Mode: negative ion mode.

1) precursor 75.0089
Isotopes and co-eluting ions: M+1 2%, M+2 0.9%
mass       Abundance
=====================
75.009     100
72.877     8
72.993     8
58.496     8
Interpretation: Ion C2H3O3-, likely [M-H]- of C2H4O3; structure open. Retention time: 18.8 min. Energy setting: 53.

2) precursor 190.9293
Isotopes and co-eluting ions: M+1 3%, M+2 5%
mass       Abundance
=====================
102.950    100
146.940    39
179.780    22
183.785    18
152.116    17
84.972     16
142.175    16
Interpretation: Reads as inorganic or metal-containing ion. Retention time: 18.6 min. Energy setting: 53.

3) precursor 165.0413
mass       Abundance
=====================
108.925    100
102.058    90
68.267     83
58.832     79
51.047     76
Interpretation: Tentative composition C6H5N4O2-. Much of the strong signal is not assigned to this ion. The spectrum may be mixed. Retention time: 18.7 min. Energy setting: 53.

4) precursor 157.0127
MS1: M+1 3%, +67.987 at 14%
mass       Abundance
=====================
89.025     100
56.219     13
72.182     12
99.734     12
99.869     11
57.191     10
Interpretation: Tentative composition C5H2N4NaO-. This ion alone may not settle the call. Much of the strong signal is not assigned to this ion. Retention time: 18.7 min. Energy setting: 53.

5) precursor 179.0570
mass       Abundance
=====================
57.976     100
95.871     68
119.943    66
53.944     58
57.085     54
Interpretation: Tentative composition C7H7N4O2-. A better scan would help confirm this. Much of the strong signal is not assigned to this ion. The spectrum may be mixed. Retention time: 18.7 min. Energy setting: 53.

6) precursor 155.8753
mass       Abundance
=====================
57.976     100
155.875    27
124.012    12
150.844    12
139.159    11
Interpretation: Reads as inorganic or metal-containing ion. Retention time: 18.3 min. Energy setting: 53.

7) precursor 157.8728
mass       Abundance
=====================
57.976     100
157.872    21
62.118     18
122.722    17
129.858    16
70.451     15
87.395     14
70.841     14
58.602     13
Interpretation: Reads as inorganic or metal-containing ion. A better scan would help confirm this. Retention time: 18.8 min. Energy setting: 53.

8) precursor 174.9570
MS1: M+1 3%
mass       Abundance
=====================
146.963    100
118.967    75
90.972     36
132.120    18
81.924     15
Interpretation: Reads as inorganic or metal-containing ion. A better scan would help confirm this. Retention time: 18.6 min. Energy setting: 53.

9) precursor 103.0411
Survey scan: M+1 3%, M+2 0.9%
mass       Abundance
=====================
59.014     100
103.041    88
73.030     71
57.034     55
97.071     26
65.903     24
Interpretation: Unknown. Retention time: 18.4 min. Energy setting: 53.

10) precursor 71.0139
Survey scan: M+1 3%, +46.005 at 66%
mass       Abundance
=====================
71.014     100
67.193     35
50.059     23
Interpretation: Tentative composition C3H3O2-. This ion alone may not settle the call. Retention time: 18.4 min. Energy setting: 53.

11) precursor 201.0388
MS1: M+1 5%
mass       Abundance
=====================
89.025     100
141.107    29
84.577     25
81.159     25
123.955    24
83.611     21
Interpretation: Tentative composition C7H6N4NaO2-. This ion alone may not settle the call. Much of the strong signal is not assigned to this ion. Retention time: 18.6 min. Energy setting: 53.

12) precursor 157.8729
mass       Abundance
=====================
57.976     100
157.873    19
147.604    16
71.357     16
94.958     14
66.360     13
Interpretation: Reads as inorganic or metal-containing ion. A better scan would help confirm this. Retention time: 18.5 min. Energy setting: 53.

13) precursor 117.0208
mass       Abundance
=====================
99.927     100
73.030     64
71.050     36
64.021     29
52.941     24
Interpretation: Not annotated. The spectrum may be mixed. Retention time: 18.4 min. Energy setting: 53.

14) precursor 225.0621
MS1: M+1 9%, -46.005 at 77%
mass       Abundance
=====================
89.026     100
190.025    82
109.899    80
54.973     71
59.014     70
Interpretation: Tentative composition C8H9N4O4-. This ion alone may not settle the call. Retention time: 18.8 min. Energy setting: 53.

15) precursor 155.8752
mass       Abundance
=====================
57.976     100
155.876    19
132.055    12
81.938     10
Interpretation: Reads as inorganic or metal-containing ion. A better scan would help confirm this. Retention time: 18.7 min. Energy setting: 53.

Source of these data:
Organism or sample type: Rattus norvegicus
Instrument: Thermo Q Exactive Orbitrap
Preparation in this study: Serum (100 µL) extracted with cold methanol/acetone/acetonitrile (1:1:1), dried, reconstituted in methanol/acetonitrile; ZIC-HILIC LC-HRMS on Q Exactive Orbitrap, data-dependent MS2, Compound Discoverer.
Dose: 15 mg/kg/day
Treatment: fluoxetine
Material: serum
Health: control (group housed)
Time: 3 weeks treatment
Project: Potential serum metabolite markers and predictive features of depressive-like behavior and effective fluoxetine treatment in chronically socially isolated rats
